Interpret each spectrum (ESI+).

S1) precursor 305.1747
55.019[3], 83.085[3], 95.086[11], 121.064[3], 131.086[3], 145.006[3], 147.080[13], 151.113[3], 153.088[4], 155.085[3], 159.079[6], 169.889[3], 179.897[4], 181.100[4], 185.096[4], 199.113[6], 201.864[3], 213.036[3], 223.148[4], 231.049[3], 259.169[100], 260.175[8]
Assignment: Best ion formula, uncertain: C18H25O4+. Estimated probability 0.76.
Peak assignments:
95.086: C7H11+
147.080: C10H11O+
199.113: C14H15O+
223.148: C17H19+
259.169: C17H23O2+

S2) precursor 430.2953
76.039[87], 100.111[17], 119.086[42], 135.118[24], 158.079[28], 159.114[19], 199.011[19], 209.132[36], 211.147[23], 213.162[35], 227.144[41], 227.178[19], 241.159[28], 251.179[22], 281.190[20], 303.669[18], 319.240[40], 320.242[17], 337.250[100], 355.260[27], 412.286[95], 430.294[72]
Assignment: Ion formula C26H40NO4+; adduct and structure open.

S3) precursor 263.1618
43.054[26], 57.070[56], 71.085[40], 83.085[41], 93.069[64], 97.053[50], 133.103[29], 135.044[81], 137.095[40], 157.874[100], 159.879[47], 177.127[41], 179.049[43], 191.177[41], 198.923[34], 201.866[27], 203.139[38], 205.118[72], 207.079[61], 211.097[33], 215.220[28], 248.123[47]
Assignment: Precursor loses C2H4O2 to 203.139. Fragments with one fitting formula: 71.085 C5H11+, 57.070 C4H9+, 43.054 C3H7+. Formula: undetermined. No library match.

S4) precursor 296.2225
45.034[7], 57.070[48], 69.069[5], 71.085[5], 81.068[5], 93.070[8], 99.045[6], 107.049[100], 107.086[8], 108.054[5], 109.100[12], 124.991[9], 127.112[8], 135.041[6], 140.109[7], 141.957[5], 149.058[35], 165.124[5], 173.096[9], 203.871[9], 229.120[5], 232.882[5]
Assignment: Best ion formula, uncertain: C17H30NO3+. Estimated probability 0.87.
Peak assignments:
45.034: C2H5O+
57.070: C4H9+
69.069: C5H9+
71.085: C5H11+
93.070: C7H9+
99.045: C5H7O2+
107.049: C7H7O+
107.086: C8H11+
127.112: C8H15O+

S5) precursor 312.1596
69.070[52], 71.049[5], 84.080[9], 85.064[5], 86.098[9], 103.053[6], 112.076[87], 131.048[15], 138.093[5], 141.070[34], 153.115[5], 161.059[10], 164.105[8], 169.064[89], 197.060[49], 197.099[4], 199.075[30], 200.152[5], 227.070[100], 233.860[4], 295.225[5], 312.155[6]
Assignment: [M+H]+ of C19H21NO3, probably Piperettine, O=C(C=CC=CC=Cc1ccc2c(c1)OCO2)N1CCCCC1. Class: Benzodioxoles. Estimated probability 0.70.
Peak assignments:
69.070: C5H9+
71.049: C4H7O+
85.064: C5H9O+
112.076: C6H10NO+
131.048: C9H7O+
141.070: C11H9+
161.059: C10H9O2+
169.064: C12H9O+
197.060: C13H9O2+
199.075: C13H11O2+
227.070: C14H11O3+
Ranked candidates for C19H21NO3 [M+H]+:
70% Piperettine, O=C(C=CC=CC=Cc1ccc2c(c1)OCO2)N1CCCCC1
30% none of these

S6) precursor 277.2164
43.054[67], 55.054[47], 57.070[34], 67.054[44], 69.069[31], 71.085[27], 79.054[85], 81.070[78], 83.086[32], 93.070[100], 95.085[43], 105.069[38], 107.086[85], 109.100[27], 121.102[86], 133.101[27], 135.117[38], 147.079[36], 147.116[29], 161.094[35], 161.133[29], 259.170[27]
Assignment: Fragments with one fitting formula: 135.117 C10H15+, 121.102 C9H13+, 107.086 C8H11+, 95.085 C7H11+, 83.086 C6H11+, 81.070 C6H9+, 79.054 C6H7+, 69.069 C5H9+, 67.054 C5H7+, 57.070 C4H9+, 55.054 C4H7+, 43.054 C3H7+. Formula: undetermined. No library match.

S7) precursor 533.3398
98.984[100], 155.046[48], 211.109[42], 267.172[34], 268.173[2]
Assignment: Candidate ion formulas, none certain: C31H50O5P+ (91% of fragment height). If right, neutral C31H49O5P, [M+H]+. Assuming C31H50O5P+: main product ions: 267.172 C12H28O4P+, 211.109 C8H20O4P+, 155.046 C4H12O4P+, 98.984 H4O4P+. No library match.

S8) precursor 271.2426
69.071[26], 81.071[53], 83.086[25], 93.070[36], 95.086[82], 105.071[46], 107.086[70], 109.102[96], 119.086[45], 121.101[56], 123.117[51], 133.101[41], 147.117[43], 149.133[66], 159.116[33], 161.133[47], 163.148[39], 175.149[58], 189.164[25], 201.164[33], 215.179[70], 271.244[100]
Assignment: Precursor loses C4H8 to 215.179. Fragments with one fitting formula: 163.148 C12H19+, 161.133 C12H17+, 159.116 C12H15+, 149.133 C11H17+, 147.117 C11H15+, 133.101 C10H13+, 121.101 C9H13+, 93.070 C7H9+. Formula: undetermined. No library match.

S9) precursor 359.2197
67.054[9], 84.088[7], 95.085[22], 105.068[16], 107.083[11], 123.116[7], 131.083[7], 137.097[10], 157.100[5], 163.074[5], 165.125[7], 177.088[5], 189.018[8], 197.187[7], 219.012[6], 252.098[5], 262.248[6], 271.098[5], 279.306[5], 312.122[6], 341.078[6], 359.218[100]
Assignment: Ion C20H32NaO4+, likely [M+Na]+ of C20H32O4; structure open.

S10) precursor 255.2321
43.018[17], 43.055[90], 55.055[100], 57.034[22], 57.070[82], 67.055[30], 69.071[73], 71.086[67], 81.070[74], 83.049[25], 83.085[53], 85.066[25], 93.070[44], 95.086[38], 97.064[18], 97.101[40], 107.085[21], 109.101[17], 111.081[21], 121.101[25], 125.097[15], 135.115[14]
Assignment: Fragments with one fitting formula: 109.101 C8H13+, 97.101 C7H13+, 95.086 C7H11+, 83.085 C6H11+, 83.049 C5H7O+, 81.070 C6H9+, 71.086 C5H11+. Formula: undetermined. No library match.

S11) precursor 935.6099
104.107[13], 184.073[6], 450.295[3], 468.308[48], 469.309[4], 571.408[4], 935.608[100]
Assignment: Ion formula C44H93N2O14P2+; adduct and structure open. This scan alone may not settle the call. Estimated probability 0.96.
Peak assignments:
104.107: C5H14NO+
184.073: C5H15NO4P+
468.308: C22H47NO7P+
571.408: C27H60N2O8P+
935.608: C44H93N2O14P2+ (precursor)

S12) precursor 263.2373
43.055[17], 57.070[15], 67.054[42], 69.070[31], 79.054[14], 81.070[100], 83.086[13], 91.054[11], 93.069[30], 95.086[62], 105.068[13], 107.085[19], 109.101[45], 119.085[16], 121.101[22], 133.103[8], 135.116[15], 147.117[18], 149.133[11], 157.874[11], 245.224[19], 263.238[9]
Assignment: Ion formula C18H31O+; adduct and structure open. Class: Fatty Acyls. Estimated probability 1.00.
Peak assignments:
43.055: C3H7+
57.070: C4H9+
67.054: C5H7+
69.070: C5H9+
79.054: C6H7+
81.070: C6H9+
83.086: C6H11+
91.054: C7H7+
93.069: C7H9+
95.086: C7H11+
107.085: C8H11+
109.101: C8H13+
119.085: C9H11+
121.101: C9H13+
135.116: C10H15+
147.117: C11H15+
149.133: C11H17+
263.238: C18H31O+ (precursor)

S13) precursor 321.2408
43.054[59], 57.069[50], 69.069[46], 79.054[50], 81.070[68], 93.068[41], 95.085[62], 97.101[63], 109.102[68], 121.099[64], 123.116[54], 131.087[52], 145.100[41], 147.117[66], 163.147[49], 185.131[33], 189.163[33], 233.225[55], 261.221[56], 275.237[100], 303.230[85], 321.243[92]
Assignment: Precursor loses H2O to 303.230. Fragments with one fitting formula: 147.117 C11H15+, 97.101 C7H13+, 95.085 C7H11+, 81.070 C6H9+, 79.054 C6H7+, 57.069 C4H9+, 43.054 C3H7+. Formula: undetermined. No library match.

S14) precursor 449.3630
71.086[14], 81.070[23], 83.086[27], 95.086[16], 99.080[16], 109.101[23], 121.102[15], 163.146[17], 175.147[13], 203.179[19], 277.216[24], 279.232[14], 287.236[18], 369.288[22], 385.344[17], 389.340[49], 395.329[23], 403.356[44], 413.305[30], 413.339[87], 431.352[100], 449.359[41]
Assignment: Best ion formula, uncertain: C28H49O4+. Estimated probability 0.84.
Peak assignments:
71.086: C5H11+
81.070: C6H9+
83.086: C6H11+
95.086: C7H11+
99.080: C6H11O+
109.101: C8H13+
175.147: C13H19+
203.179: C15H23+
277.216: C18H29O2+
279.232: C18H31O2+
403.356: C27H47O2+
431.352: C28H47O3+
449.359: C28H49O4+ (precursor)
Ranked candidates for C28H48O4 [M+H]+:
27% Typhasterol, CC(C)C(C)C(O)C(O)C(C)C1CCC2C3CC(=O)C4CC(O)CCC4(C)C3CCC12C
5% CC(C)CCCC(C)C1CCC2C(CC(=O)O)C(C3(C)CCC(O)CC3=O)CCC2(C)C1
68% none of these

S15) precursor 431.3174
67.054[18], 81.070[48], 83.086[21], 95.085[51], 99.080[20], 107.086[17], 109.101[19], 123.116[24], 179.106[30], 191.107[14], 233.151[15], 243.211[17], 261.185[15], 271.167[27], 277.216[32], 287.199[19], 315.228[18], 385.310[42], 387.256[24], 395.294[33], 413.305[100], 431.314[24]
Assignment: Fragments with one fitting formula: 109.101 C8H13+, 99.080 C6H11O+, 95.085 C7H11+, 83.086 C6H11+, 81.070 C6H9+, 67.054 C5H7+. Formula: undetermined. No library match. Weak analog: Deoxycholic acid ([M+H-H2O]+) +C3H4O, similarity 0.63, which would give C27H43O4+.

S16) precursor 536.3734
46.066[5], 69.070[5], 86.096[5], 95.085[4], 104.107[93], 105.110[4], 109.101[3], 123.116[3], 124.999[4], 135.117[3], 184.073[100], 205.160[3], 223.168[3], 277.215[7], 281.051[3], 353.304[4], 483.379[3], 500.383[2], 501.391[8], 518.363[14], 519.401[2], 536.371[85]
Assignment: Ion formula C27H55NO7P+; adduct and structure open. Class: Glycerophospholipids. Estimated probability 1.00.
Peak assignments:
46.066: C2H8N+
69.070: C5H9+
86.096: C5H12N+
104.107: C5H14NO+
184.073: C5H15NO4P+
277.215: C18H29O2+
353.304: C22H41O3+
536.371: C27H55NO7P+ (precursor)

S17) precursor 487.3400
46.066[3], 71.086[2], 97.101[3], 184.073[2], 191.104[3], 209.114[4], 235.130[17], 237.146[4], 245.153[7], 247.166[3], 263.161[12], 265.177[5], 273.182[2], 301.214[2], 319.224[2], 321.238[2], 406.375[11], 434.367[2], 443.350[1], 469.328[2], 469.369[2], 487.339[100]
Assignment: Precursor loses H2O to 469.328. Fragments with one fitting formula: 97.101 C7H13+. Formula: undetermined. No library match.

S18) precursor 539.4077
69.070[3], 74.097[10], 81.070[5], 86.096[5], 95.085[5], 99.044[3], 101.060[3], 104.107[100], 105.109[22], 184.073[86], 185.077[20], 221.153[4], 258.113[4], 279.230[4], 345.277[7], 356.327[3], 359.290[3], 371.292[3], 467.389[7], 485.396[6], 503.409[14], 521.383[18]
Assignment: Fragments with one fitting formula: 104.107 C5H14NO+, 74.097 C4H12N+. Commonly read as 104.107 (choline), though other structures fit. Formula: undetermined. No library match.

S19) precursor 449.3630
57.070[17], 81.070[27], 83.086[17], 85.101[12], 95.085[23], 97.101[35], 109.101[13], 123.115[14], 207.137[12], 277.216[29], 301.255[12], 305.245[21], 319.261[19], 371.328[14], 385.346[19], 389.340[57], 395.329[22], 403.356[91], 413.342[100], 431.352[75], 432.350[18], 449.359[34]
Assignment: Best ion formula, uncertain: C28H49O4+. Estimated probability 0.76.
Peak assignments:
57.070: C4H9+
81.070: C6H9+
83.086: C6H11+
85.101: C6H13+
95.085: C7H11+
97.101: C7H13+
109.101: C8H13+
277.216: C18H29O2+
385.346: C27H45O+
403.356: C27H47O2+
413.342: C28H45O2+
431.352: C28H47O3+
449.359: C28H49O4+ (precursor)

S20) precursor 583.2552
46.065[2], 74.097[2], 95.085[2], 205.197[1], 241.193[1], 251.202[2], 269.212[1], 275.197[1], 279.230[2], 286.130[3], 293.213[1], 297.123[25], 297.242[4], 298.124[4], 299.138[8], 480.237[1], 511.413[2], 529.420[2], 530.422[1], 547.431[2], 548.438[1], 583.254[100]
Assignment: Best ion formula, uncertain: C33H35N4O6+. Estimated probability 0.56.
Peak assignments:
46.065: C2H8N+
74.097: C4H12N+
95.085: C7H11+
297.123: C17H17N2O3+
299.138: C17H19N2O3+
583.254: C33H35N4O6+ (precursor)

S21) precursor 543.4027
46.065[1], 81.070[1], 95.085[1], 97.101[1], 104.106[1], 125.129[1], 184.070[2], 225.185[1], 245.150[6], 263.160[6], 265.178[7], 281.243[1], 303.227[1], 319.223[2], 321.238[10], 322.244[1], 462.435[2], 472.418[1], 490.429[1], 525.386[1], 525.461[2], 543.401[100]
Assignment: Fragments with one fitting formula: 95.085 C7H11+, 81.070 C6H9+, 46.065 C2H8N+. Formula: undetermined. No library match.

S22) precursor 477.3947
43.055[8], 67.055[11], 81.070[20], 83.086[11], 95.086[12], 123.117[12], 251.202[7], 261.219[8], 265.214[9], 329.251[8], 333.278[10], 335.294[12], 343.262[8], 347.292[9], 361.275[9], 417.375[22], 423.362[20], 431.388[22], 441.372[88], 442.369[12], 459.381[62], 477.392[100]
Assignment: Ion C30H53O4+, likely [M+H]+ of C30H52O4; structure open. Estimated probability 0.82.
Peak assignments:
43.055: C3H7+
67.055: C5H7+
81.070: C6H9+
83.086: C6H11+
95.086: C7H11+
123.117: C9H15+
335.294: C22H39O2+
423.362: C30H47O+
431.388: C29H51O2+
441.372: C30H49O2+
477.392: C30H53O4+ (precursor)
Ranked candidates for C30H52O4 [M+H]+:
8% 13-[(E)-pent-2-enyl]-12-propyldocosa-9,11-dienedioic acid, CCC=CCC(CCCCCCCCC(=O)O)C(=CC=CCCCCCCCC(=O)O)CCC
7% Panaxatriol, CC1(C)CCCC(C)(C2CCC3(C)C2C(O)CC2C4(C)CCC(O)C(C)(C)C4C(O)CC23C)O1
3% cyclotriacontane-1,7,16,22-tetrone, O=C1CCCCCCCCC(=O)CCCCCC(=O)CCCCCCCCC(=O)CCCCC1
3% 3-hydroxy octanoic acid-C22:3, CCC=CCC=CCC=CCCCCCCCCCCCC(=O)OC(CCCCC)CC(=O)O
79% none of these

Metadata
Organism or sample type: Homo sapiens
MS platform: 6545 Q-TOF LC/MS
Study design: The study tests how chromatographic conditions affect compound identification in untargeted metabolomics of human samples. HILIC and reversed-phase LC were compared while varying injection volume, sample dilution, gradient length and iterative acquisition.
Run details: dose: 50 uL injection
Project: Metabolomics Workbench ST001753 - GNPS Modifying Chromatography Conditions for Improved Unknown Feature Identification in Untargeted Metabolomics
Keywords: GNPS
Accession: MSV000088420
